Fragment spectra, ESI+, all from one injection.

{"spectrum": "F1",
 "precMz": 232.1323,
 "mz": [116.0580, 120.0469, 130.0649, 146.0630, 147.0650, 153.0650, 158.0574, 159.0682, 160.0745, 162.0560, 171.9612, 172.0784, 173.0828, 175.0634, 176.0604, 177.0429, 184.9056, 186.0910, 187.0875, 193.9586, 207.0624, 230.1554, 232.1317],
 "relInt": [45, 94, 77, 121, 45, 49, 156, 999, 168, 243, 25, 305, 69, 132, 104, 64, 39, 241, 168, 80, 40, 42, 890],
 "ann": ["", "", "C9H8N+", "", "", "", "", "", "", "C9H8NO2+ (C5H10 lost)", "", "", "", "", "", "", "", "C12H12NO+ (C2H6O lost)", "", "", "", "", "C14H18NO2+ (precursor)"]}
Annotation: Likely formula C14H17NO2 ([M+H]+, ion C14H18NO2+). A better scan would help confirm this. Observed at 3.5 min.
Possible structures for C14H17NO2 [M+H]+ (probability): 1-hydroxy-2-pentylquinolin-4-one, CCCCCc1cc(=O)c2ccccc2n1O 0.36; not listed 0.64

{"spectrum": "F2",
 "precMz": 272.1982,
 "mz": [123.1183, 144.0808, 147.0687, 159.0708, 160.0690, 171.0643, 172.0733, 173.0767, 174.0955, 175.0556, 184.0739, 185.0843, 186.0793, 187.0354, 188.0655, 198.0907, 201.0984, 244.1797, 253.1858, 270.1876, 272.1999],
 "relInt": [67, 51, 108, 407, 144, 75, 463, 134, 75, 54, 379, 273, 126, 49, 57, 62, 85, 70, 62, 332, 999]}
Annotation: Reads as magnesium adduct ion (MgC13H27N3Na+). A better scan would help confirm this. Observed at 3.6 min.

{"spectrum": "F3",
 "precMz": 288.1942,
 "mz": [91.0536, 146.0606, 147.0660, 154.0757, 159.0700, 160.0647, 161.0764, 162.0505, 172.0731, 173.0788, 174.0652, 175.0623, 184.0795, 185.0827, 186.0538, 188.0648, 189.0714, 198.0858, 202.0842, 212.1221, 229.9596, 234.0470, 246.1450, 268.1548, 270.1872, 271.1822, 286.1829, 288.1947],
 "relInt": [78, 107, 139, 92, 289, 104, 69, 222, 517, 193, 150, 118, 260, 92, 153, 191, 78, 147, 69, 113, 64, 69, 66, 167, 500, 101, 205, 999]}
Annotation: Best ion formula, uncertain: C18H26NO2+. Some main peaks are unassigned, so the spectrum may be mixed. Observed at 3.6 min.

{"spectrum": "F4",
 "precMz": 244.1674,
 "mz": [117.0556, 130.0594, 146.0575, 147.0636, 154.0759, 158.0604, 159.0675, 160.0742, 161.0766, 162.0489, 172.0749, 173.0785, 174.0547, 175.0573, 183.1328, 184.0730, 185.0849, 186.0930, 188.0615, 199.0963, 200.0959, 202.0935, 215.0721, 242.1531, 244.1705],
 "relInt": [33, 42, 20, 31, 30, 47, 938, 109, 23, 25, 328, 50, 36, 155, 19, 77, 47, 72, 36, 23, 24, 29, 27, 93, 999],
 "ann": ["", "", "", "", "", "C10H8NO+ (C6H14 lost)", "", "C10H10NO+ (C6H12 lost)", "", "", "C11H10NO+ (C5H12 lost)", "", "", "", "", "", "", "C12H12NO+ (C4H10 lost)", "", "", "", "", "", "", "C16H22NO+ (precursor)"]}
Annotation: Likely formula C16H21NO ([M+H]+, ion C16H22NO+). Class: Quinolines and derivatives. Observed at 3.7 min.

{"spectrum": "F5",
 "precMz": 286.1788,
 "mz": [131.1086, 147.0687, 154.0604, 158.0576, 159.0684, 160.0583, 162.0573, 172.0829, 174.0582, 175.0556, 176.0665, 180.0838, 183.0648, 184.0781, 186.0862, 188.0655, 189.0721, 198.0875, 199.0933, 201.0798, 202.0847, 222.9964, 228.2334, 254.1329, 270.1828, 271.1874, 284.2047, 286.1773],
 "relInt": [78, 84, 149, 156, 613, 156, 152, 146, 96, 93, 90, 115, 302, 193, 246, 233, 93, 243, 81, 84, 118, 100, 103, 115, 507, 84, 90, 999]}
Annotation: Best ion formula, uncertain: C18H24NO2+. A better scan would help confirm this. Observed at 3.8 min.

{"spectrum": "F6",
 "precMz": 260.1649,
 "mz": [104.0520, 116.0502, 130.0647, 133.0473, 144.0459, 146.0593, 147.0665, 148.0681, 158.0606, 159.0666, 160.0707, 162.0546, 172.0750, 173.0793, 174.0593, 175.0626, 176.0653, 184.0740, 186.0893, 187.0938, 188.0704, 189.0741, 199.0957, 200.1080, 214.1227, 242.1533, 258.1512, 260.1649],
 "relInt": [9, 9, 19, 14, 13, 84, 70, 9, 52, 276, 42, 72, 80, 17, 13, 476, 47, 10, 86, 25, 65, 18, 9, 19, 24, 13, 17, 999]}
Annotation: Reads as calcium adduct ion (CaC15H26N+). Observed at 3.8 min.

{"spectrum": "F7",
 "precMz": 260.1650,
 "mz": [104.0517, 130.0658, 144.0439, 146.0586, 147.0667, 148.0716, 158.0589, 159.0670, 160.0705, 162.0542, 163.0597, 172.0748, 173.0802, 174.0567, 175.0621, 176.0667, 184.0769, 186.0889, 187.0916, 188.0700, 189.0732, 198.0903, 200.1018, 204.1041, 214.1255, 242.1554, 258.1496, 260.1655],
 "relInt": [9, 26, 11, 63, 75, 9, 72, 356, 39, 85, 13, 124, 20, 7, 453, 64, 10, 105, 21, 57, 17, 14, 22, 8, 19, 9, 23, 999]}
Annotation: Reads as calcium adduct ion (CaC15H26N+). Observed at 3.9 min.

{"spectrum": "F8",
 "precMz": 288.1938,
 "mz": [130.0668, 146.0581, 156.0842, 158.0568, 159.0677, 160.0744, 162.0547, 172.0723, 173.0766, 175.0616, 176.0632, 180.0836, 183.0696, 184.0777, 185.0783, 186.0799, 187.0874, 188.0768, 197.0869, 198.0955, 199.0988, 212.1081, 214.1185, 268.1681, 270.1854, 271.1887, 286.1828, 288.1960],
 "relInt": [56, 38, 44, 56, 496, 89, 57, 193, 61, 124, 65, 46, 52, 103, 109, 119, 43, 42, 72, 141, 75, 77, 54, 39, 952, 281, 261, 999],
 "ann": ["C9H8N+", "", "", "", "", "C10H10NO+", "C9H8NO2+", "", "", "", "", "", "", "", "", "", "", "", "", "", "", "", "", "", "C18H24NO+ (H2O lost)", "", "", "C18H26NO2+ (precursor)"]}
Annotation: Best ion formula, uncertain: C18H26NO2+. A better scan would help confirm this. Observed at 3.9 min.

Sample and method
Sample origin: Pseudomonas aeruginosa
Mass spectrometer: microTOF LC
Study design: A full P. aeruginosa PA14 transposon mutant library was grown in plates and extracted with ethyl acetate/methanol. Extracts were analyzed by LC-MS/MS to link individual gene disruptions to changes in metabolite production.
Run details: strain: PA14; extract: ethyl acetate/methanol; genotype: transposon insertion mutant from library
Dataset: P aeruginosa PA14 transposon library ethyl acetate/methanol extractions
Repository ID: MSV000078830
